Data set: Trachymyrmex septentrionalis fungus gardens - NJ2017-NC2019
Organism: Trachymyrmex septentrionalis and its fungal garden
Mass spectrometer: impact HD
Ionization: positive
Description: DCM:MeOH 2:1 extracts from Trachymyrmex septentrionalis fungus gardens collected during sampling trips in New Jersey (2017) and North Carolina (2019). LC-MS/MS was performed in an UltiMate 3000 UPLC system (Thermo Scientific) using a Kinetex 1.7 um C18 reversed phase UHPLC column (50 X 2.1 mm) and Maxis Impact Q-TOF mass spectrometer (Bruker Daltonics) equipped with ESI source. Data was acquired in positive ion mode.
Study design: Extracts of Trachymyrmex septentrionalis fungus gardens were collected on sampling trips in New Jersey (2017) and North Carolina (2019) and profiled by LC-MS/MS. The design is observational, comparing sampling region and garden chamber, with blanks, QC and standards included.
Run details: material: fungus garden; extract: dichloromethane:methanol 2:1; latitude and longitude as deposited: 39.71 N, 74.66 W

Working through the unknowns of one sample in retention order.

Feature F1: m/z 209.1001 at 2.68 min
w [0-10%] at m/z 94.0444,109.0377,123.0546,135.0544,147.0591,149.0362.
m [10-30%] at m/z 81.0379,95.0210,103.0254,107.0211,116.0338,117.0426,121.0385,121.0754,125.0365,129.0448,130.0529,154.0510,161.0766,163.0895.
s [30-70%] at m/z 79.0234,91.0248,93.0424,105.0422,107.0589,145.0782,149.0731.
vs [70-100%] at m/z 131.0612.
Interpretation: Formula: undetermined. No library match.

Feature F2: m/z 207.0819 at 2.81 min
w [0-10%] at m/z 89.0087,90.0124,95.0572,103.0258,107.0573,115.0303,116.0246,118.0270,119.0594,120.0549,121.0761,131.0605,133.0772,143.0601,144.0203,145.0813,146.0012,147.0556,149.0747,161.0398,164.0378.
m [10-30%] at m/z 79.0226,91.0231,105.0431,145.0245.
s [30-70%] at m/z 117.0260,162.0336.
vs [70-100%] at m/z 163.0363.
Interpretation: Fragments with one fitting formula: 131.0605 C8H7N2+. Formula: undetermined. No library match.

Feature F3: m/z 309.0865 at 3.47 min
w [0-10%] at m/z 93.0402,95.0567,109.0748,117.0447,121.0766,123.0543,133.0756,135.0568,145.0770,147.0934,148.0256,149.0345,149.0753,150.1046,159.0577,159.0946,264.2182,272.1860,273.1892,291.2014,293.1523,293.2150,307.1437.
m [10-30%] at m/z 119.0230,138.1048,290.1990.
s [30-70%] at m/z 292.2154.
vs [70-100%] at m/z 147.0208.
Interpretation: Fragments with one fitting formula: 117.0447 C7H5N2+. Formula: undetermined. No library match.

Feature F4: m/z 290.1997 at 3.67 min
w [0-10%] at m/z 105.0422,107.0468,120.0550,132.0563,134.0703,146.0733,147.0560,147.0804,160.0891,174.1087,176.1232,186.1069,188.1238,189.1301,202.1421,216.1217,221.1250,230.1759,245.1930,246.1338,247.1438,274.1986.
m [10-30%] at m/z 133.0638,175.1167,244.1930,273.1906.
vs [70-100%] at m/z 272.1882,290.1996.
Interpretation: Mass differences fit H2O to 272.1882, CH2O2 to 244.1930. Formula: undetermined. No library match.

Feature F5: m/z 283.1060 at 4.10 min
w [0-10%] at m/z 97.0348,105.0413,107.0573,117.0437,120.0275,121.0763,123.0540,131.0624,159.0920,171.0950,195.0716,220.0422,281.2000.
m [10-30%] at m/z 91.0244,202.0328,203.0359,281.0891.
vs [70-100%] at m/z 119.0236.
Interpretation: Fragments with one fitting formula: 159.0920 C10H11N2+, 121.0763 C7H9N2+. Formula: undetermined. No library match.

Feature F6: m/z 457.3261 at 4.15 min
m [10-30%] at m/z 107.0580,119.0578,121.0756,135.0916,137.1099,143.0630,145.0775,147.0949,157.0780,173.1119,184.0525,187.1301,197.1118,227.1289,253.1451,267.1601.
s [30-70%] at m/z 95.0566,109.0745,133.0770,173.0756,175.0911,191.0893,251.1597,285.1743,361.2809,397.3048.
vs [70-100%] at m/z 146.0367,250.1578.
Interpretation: Mass differences fit C2H4O2 to 397.3048. Fragments with one fitting formula: 135.0916 C8H11N2+, 121.0756 C7H9N2+. Formula: undetermined. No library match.

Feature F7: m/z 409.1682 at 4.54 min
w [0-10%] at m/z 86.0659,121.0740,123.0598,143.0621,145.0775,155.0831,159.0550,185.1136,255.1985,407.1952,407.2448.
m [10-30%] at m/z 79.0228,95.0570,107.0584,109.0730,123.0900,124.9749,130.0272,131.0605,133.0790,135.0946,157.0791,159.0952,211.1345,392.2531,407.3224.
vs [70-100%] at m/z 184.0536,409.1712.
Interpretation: Fragments with one fitting formula: 159.0550 C9H7N2O+, 131.0605 C8H7N2+. Formula: undetermined. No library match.

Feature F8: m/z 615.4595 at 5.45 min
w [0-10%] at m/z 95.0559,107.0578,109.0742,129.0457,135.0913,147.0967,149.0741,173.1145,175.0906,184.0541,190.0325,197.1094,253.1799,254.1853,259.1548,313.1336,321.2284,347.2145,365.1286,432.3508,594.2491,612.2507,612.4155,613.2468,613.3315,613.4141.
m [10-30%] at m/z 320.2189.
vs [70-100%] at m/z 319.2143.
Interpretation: Formula candidates: C33H63N2O8+, score 0.09. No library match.
